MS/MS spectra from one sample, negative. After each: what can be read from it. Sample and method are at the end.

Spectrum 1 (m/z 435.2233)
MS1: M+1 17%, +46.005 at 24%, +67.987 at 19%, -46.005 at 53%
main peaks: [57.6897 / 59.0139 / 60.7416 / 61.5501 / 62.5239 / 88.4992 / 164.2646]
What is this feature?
Tentative composition C20H35O10-. A better scan would help confirm this. Much of the strong signal is not assigned to this ion. Eluted at 1044 s. Energy setting: 30.

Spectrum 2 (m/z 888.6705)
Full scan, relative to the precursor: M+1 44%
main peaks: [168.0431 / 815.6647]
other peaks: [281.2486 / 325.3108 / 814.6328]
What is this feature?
Main product ions: 814.6328 C46H89NO8P-, 325.3108 C21H41O2-, 281.2486 C18H33O2-, 168.0431 C4H11NO4P-. Tentative composition C49H95NO10P-. Eluted at 1046 s. Energy setting: 30.

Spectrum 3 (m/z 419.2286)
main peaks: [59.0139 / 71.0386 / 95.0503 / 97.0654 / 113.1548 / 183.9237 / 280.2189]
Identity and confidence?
Composition C20H35O9-; not identified further. A better scan would help confirm this. Confidence 0.95. The spectrum may be mixed. Eluted at 1046 s. Energy setting: 30.

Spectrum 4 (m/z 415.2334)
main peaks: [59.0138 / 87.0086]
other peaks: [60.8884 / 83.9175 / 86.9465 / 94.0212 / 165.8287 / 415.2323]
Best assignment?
Assigned ions: 87.0086 C3H3O3-, 59.0138 C2H3O2-. Tentative composition C21H35O8-. Confidence 0.70. The spectrum may be mixed. Eluted at 1047 s. Energy setting: 30.

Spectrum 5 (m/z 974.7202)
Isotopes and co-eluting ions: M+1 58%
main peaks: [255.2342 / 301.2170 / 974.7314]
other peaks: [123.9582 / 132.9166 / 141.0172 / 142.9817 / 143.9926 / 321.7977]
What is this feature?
Tentative composition C57H101NO9P-. A better scan would help confirm this. Eluted at 1046 s. Energy setting: 30.

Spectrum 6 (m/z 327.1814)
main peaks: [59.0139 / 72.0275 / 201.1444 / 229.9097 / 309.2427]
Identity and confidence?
Tentative composition C17H27O6-. A better scan would help confirm this. The spectrum may be mixed. Eluted at 1046 s. Energy setting: 30.

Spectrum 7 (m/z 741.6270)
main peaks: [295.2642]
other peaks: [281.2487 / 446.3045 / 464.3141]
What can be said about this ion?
Candidate ion formulas, none certain: C43H86N2O5P- 0.26. The spectrum may be mixed. Eluted at 1043 s. Energy setting: 30.

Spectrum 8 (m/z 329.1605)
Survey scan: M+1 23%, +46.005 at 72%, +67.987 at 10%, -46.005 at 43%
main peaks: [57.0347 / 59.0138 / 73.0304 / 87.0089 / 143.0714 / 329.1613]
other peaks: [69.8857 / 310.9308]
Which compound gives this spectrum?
Composition C16H25O7-; not identified further. A better scan would help confirm this. Confidence 0.93. Eluted at 1047 s. Energy setting: 30.

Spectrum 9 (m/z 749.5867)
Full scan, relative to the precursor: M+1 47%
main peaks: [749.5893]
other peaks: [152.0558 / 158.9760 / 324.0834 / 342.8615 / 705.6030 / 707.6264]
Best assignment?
Tentative composition C52H77O3-. A better scan would help confirm this. Eluted at 1047 s. Energy setting: 30.

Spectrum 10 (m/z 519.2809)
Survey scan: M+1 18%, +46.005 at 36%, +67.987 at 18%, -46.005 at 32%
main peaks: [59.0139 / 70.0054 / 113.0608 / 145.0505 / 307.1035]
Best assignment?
Tentative composition C25H43O11-. A better scan would help confirm this. Confidence 0.74. Eluted at 1046 s. Energy setting: 30.

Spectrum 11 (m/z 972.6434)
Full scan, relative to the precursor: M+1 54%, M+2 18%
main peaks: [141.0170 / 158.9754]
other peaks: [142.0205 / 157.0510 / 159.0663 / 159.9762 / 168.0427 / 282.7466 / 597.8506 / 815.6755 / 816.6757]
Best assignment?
Unknown. Eluted at 1044 s. Energy setting: 30.

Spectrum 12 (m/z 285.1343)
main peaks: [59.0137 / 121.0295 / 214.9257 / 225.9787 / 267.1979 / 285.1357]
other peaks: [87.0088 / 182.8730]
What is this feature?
Composition C14H21O6-; not identified further. A better scan would help confirm this. Confidence 0.97. The spectrum may be mixed. Eluted at 1047 s. Energy setting: 30.

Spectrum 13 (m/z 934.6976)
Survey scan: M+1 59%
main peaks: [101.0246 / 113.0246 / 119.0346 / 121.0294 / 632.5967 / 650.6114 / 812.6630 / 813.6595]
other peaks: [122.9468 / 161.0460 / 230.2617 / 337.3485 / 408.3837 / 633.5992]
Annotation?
Fragments: 812.6630 C47H90NO9-, 121.0294 C7H5O2-, 119.0346 C4H7O4-, 101.0246 C4H5O3-. Tentative composition C54H96NO11-. Confidence 0.63. Eluted at 1044 s. Energy setting: 30.

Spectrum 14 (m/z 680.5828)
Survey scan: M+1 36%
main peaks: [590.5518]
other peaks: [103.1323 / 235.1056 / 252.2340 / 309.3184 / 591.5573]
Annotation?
Tentative composition C41H78NO6-. This ion alone may not settle the call. Confidence 0.60. Eluted at 1044 s. Energy setting: 30.

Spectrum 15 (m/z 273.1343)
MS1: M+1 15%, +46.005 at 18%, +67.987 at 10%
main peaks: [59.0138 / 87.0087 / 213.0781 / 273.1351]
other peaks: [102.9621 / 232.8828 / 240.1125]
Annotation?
Composition C13H21O6-; not identified further. A better scan would help confirm this. Eluted at 1047 s. Energy setting: 30.

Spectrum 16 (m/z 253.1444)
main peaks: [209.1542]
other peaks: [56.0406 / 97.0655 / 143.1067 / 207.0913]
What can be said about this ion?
Peaks explained: 209.1542 C13H21O2-, 97.0655 C6H9O-. Ion C14H21O4-, likely [M-H]- of C14H22O4; structure open. Confidence 0.85. The spectrum may be mixed. Eluted at 1046 s. Energy setting: 30.
Structure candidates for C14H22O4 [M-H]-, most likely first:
C=C1C(=O)OC(CCCCCCCC)C1C(=O)O (26%)
4-methyl-2-octyl-5-oxo-2H-furan-3-carboxylic acid, CCCCCCCCC1OC(=O)C(C)=C1C(=O)O (6%)
none of these (68%)

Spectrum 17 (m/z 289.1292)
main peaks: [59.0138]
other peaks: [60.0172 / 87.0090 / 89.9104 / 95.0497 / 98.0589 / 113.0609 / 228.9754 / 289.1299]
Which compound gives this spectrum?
Main product ions: 113.0609 C6H9O2-, 59.0138 C2H3O2-. Tentative composition C13H21O7-. Confidence 0.80. The spectrum may be mixed. Eluted at 1044 s. Energy setting: 30.

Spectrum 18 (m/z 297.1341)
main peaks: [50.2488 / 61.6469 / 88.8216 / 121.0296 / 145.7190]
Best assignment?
Tentative composition C15H21O6-. A better scan would help confirm this. The spectrum may be mixed. Eluted at 1048 s. Energy setting: 30.

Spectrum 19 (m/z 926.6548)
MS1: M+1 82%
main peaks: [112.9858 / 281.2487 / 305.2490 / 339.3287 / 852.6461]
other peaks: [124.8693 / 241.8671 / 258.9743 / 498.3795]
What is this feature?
A weak lead: HexCer 41:1;O3, C47H91NO9, [M+CF3COO]-. This ion alone may not settle the call. Confidence 0.57. Eluted at 1046 s. Energy setting: 30.

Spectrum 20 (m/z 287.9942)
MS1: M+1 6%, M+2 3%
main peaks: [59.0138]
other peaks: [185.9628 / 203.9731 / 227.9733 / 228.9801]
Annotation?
Candidate ion formulas, none certain: C8H8N3O5P2- 0.56; C6H11NO8PS- 0.13. The first would be C8H9N3O5P2 as [M-H]-. Under C8H8N3O5P2-: fragments: 227.9733 C6H4N3O3P2-, 59.0138 C2H3O2-. Mass differences fit C2H4O2 to 227.9733. Eluted at 1045 s. Energy setting: 30.

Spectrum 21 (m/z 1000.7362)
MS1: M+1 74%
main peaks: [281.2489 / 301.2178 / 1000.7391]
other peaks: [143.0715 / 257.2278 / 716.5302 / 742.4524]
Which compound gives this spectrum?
Fragment formulas: 301.2178 C20H29O2-, 281.2489 C18H33O2-, 257.2278 C19H29-. Ion C59H103NO9P-, likely [M-H]- of C59H104NO9P; structure open. Confidence 0.71. Eluted at 1046 s. Energy setting: 30.
Structure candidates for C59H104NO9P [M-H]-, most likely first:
CCC=CCC=CCC=CCC=CCC=CCCCC(=O)OC(COC(=O)CCCCC=CCCCCCCCCCCC)COP(=O)(O)OCCNC(=O)CCCCCCCCCCCCCCC (23%)
CCC=CCC=CCC=CCC=CCC=CCCCC(=O)OCC(COP(=O)(O)OCCNC(=O)CCCCCCCCCCCCCCC)OC(=O)CCCCCCCC=CCCCCCCCC (3%)
none of these (74%)

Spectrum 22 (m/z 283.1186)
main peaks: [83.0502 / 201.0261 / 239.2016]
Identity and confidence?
Composition C14H19O6-; not identified further. A better scan would help confirm this. The spectrum may be mixed. Eluted at 1047 s. Energy setting: 30.

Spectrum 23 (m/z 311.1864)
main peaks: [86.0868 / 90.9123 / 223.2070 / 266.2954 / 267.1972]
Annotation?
Peaks explained: 267.1972 C16H27O3-, 223.2070 C15H27O-. Ion C17H27O5-, likely [M-H]- of C17H28O5; structure open. Confidence 0.87. The spectrum may be mixed. Eluted at 1046 s. Energy setting: 30.
Structure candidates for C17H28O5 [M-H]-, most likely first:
COC(C)(C)CCCC(C)CC=C(C(=O)O)C(C)=CC(=O)O (45%)
5-oxo-2-(1-oxododecan-2-yl)oxolane-2-carboxylic acid, CCCCCCCCCCC(C=O)C1(C(=O)O)CCC(=O)O1 (5%)
none of these (50%)

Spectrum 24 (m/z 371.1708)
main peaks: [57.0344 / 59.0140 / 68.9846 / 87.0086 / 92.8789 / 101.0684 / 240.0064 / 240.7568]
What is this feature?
Assigned ions: 87.0086 C3H3O3-, 59.0140 C2H3O2-, 57.0344 C3H5O-. Tentative composition C18H27O8-. Confidence 0.84. The spectrum may be mixed. Eluted at 1046 s. Energy setting: 30.

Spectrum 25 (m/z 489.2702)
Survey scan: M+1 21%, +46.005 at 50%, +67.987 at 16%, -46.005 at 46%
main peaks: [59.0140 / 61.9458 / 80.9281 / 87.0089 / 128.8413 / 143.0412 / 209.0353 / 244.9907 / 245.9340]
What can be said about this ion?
Tentative composition C24H41O10-. A better scan would help confirm this. Much of the strong signal is not assigned to this ion. Eluted at 1045 s. Energy setting: 30.

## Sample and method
Species: Caenorhabditis elegans
Acquired on: Thermo Orbitrap ID-X Tribrid
Material: whole worms (day 1 adults)
Genotype: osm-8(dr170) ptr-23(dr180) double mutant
Method: negative mode lipidomics, C18
Time: day 1 adult
Medium: NGM plates with OP50, 51 mM NaCl
Sample: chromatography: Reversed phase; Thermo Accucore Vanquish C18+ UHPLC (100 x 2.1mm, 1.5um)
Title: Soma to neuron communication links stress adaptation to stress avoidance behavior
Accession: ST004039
